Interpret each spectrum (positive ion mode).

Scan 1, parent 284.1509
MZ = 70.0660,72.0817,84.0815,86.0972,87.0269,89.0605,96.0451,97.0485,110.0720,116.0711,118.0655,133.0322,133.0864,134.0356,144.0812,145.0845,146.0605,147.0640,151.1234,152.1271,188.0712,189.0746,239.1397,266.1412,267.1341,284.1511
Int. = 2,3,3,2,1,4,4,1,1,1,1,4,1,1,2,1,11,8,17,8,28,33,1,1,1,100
Small ions: 151.1234 C9H15N2+, 96.0451 C5H6NO+, 89.0605 C4H9O2+, 84.0815 C5H10N+, 72.0817 C4H10N+, 70.0660 C4H8N+. tR 11.5 min.

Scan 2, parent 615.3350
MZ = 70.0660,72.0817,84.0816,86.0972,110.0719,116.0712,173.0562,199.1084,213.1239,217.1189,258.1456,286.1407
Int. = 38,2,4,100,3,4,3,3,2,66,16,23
Small ions: 86.0972 C5H12N+, 70.0660 C4H8N+. Commonly read as 86.0972 (leucine or isoleucine immonium), 70.0660 (proline immonium), though other structures fit. tR 11.5 min.

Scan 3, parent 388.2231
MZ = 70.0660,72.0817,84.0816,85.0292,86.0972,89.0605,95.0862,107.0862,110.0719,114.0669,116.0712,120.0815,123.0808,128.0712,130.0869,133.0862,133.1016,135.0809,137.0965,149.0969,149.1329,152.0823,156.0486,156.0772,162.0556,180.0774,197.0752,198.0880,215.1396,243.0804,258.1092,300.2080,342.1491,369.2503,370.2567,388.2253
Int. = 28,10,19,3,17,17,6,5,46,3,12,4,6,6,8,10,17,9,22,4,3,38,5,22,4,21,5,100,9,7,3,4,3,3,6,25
annotation = C4H8N+,C4H10N+,C5H10N+,-,C5H12N+,-,C7H11+,C8H11+,C5H8N3+,-,C5H10NO2+,C8H10N+,C8H11O+,C6H10NO2+,C6H12NO2+,-,C10H13+,C9H11O+,C9H13O+,-,-,C7H10N3O+,-,C6H10N3O2+,C9H8NO2+,C8H10N3O2+,-,C8H12N3O3+ (loss of C13H18O),C10H19N2O3+ (loss of C11H11NO),-,-,-,-,-,-,C21H30N3O4+ (precursor)
Best ion formula, uncertain: C21H30N3O4+. tR 11.5 min.

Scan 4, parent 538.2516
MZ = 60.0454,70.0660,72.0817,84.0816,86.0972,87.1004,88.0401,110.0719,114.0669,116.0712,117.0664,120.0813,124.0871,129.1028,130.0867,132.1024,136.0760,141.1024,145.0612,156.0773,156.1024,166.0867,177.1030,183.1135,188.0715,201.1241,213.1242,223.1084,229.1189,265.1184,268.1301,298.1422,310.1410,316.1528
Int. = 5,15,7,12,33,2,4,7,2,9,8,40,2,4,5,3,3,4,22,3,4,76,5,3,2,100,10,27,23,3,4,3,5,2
annotation = C2H6NO+,C4H8N+,C4H10N+,C5H10N+,C5H12N+,-,-,C5H8N3+,-,C5H10NO2+,C4H9N2O2+,C8H10N+,-,-,C6H12NO2+,-,-,-,C5H9N2O3+,-,-,C9H12NO2+,C10H13N2O+,-,-,C9H17N2O3+,C10H17N2O3+,C11H15N2O3+,C10H17N2O4+,-,C12H18N3O4+,-,C14H20N3O5+,-
C24H36N5O9+; most likely C24H35N5O9 as [M+H]+. No structure assigned. tR 11.5 min.

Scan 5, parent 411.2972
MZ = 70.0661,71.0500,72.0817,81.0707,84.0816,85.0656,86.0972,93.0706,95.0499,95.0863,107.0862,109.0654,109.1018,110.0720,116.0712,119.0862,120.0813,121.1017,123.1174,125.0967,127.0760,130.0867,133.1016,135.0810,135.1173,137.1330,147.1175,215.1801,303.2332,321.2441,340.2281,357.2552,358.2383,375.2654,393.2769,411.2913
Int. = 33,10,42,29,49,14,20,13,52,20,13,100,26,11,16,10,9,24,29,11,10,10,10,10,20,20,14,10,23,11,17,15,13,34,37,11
Small ions: 147.1175 C11H15+, 137.1330 C10H17+, 135.1173 C10H15+, 135.0810 C9H11O+, 133.1016 C10H13+, 130.0867 C6H12NO2+, 127.0760 C7H11O2+, 125.0967 C8H13O+, 123.1174 C9H15+, 121.1017 C9H13+, 120.0813 C8H10N+, 119.0862 C9H11+, 116.0712 C5H10NO2+, 110.0720 C5H8N3+, 109.1018 C8H13+, 109.0654 C7H9O+, 107.0862 C8H11+, 95.0863 C7H11+, 95.0499 C6H7O+, 93.0706 C7H9+, 86.0972 C5H12N+, 85.0656 C5H9O+, 84.0816 C5H10N+, 81.0707 C6H9+, 72.0817 C4H10N+, 71.0500 C4H7O+, 70.0661 C4H8N+. Commonly read as 86.0972 (leucine or isoleucine immonium), 84.0816 (lysine or pipecolate immonium), 70.0661 (proline immonium), though other structures fit. Candidate ion formulas, none certain: C21H39N4O4+ 0.24. tR 11.5 min.

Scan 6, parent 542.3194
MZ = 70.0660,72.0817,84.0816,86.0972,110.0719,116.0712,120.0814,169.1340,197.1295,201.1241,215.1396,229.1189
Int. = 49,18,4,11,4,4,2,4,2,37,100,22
annotation = C4H8N+,C4H10N+,C5H10N+,C5H12N+,-,-,-,-,-,C9H17N2O3+,C10H19N2O3+,C10H17N2O4+
[M+H]+ of C25H43N5O8; a weak lead is CC(C)CC(N)C(=O)NC(CC(=O)O)C(=O)NC(C(=O)N1CCCC1C(=O)NC(C(=O)O)C(C)C)C(C)C or something close to it. tR 11.5 min.
Ranked candidates for C25H43N5O8 [M+H]+: CC(C)CC(N)C(=O)NC(CC(=O)O)C(=O)NC(C(=O)N1CCCC1C(=O)NC(C(=O)O)C(C)C)C(C)C: 0.11; CC(C)CC(NC(=O)C(N)CC(=O)O)C(=O)NC(C(=O)N1CCCC1C(=O)NC(C(=O)O)C(C)C)C(C)C (in silico): 0.05; CCC(C)C(NC(=O)C(N)CC(=O)O)C(=O)NC(C(=O)N1CCCC1C(=O)NC(C(=O)O)C(C)C)C(C)C (in silico): 0.03; other: 0.81

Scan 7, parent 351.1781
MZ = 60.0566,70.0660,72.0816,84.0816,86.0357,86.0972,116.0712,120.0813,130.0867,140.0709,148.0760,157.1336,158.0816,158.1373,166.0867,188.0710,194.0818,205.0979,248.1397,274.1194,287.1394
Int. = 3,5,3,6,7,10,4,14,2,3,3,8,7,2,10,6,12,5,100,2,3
Small ions: 120.0813 C8H10N+, 86.0972 C5H12N+, 84.0816 C5H10N+, 70.0660 C4H8N+. Candidate ion formulas, none certain: C15H31N2O3S2+ 0.10. tR 11.5 min.

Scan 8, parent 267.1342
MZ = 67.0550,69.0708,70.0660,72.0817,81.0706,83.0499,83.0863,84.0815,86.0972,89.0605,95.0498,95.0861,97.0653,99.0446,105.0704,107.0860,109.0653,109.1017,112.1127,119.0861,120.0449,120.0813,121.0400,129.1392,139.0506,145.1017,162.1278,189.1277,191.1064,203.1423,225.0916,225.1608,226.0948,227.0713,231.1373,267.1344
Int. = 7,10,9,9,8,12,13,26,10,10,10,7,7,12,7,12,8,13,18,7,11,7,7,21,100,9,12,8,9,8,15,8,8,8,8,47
Small ions: 145.1017 C11H13+, 139.0506 C6H7N2O2+, 129.1392 C7H17N2+, 120.0813 C8H10N+, 119.0861 C9H11+, 112.1127 C7H14N+, 109.1017 C8H13+, 109.0653 C7H9O+, 107.0860 C8H11+, 105.0704 C8H9+, 99.0446 C5H7O2+, 97.0653 C6H9O+, 95.0861 C7H11+, 95.0498 C6H7O+, 89.0605 C4H9O2+, 86.0972 C5H12N+, 84.0815 C5H10N+, 83.0863 C6H11+, 83.0499 C5H7O+, 81.0706 C6H9+, 72.0817 C4H10N+, 70.0660 C4H8N+, 69.0708 C5H9+, 67.0550 C5H7+. Commonly read as 84.0815 (lysine or pipecolate immonium), though other structures fit. Candidate ion formulas, none certain: C13H19N2O4+ 0.37. tR 11.5 min.

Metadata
Source: Mus musculus
Acquired on: Q-Exactive
Study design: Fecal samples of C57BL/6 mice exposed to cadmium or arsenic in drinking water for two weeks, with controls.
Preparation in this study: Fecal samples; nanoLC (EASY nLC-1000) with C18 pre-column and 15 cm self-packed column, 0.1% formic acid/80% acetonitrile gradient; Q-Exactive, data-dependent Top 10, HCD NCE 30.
Material: feces
Medium: drinking water
Time: 2 weeks exposure
Strain: C57BL/6
Method: nanoLC Q-Exactive positive DDA
Project: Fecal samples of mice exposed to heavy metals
